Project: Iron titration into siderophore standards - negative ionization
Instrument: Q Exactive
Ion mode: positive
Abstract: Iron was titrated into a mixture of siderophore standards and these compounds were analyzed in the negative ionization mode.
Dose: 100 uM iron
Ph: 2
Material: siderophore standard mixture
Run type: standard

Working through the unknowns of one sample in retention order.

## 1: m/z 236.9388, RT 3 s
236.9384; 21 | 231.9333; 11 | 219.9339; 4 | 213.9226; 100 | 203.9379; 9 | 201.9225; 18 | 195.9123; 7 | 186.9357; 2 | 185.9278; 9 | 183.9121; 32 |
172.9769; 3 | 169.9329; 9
Reads as inorganic or metal-containing ion.

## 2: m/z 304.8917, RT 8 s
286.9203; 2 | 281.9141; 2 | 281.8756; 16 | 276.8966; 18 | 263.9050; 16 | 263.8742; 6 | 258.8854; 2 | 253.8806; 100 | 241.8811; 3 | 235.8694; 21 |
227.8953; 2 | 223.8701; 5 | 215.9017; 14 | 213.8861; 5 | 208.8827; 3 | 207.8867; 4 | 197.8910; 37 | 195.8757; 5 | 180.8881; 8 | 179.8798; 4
Reads as inorganic or metal-containing ion.

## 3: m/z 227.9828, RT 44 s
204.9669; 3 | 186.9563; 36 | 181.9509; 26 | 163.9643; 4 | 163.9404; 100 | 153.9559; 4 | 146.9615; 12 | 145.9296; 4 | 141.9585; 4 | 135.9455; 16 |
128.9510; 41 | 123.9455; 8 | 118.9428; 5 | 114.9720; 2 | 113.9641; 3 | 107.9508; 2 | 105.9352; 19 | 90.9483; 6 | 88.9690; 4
Reads as inorganic or metal-containing ion.

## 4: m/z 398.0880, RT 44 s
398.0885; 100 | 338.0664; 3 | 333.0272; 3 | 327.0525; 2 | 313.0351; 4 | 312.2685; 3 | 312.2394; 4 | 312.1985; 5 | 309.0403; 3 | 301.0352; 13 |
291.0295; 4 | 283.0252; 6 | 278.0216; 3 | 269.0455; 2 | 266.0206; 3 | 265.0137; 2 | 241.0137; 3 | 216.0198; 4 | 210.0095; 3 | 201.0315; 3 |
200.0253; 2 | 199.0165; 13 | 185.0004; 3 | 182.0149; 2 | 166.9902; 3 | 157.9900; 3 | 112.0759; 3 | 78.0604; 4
Neutral losses: C2H4O2 to 338.0664, C5H7NO3 to 269.0455. Fragments with one fitting formula: 112.0759 C6H10NO+.

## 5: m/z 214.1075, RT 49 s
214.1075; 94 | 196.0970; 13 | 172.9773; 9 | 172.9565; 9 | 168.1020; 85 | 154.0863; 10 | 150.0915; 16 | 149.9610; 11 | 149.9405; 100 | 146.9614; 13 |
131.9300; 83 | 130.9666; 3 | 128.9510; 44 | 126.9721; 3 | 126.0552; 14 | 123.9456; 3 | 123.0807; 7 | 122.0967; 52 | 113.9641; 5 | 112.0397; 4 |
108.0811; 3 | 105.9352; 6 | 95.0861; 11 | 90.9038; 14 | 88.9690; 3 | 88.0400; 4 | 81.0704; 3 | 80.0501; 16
Best ion formula, uncertain: C10H16NO4+. This spectrum alone may not be enough to confirm it.

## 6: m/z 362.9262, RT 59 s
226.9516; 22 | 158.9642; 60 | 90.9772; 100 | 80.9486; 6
Probably not a sample metabolite as such: salt cluster ion, C5H5O10Na6+.

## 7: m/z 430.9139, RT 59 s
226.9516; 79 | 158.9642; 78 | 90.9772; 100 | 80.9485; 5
Probably not a sample metabolite as such: salt cluster ion, C6H6O12Na7+.

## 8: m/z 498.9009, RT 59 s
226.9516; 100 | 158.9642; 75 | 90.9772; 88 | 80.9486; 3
Probably not a sample metabolite as such: salt cluster ion, C7H3O10F6Na6+.

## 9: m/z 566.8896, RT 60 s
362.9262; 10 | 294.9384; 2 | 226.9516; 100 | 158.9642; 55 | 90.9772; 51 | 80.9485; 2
Reads as inorganic or metal-containing ion.

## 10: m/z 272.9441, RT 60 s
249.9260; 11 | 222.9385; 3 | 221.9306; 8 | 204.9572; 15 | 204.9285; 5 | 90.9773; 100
Reads as inorganic or metal-containing ion.

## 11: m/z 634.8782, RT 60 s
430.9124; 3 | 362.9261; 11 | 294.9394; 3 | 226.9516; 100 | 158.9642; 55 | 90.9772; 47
Reads as inorganic or metal-containing ion.

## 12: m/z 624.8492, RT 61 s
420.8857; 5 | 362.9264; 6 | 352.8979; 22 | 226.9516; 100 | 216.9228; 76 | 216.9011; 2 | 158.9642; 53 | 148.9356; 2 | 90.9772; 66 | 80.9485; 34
Reads as inorganic or metal-containing ion.

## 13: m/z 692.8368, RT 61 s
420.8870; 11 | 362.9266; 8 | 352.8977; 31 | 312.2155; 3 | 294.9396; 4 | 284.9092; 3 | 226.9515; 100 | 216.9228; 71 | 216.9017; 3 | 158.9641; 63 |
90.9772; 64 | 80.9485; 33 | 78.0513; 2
Reads as inorganic or metal-containing ion.

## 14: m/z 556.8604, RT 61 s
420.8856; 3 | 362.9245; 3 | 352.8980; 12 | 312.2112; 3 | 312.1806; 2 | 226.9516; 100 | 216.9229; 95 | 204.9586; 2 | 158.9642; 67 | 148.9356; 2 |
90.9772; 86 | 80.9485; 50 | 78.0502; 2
Reads as inorganic or metal-containing ion.

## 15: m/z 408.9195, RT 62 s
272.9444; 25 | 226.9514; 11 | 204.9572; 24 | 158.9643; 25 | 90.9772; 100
Reads as inorganic or metal-containing ion.
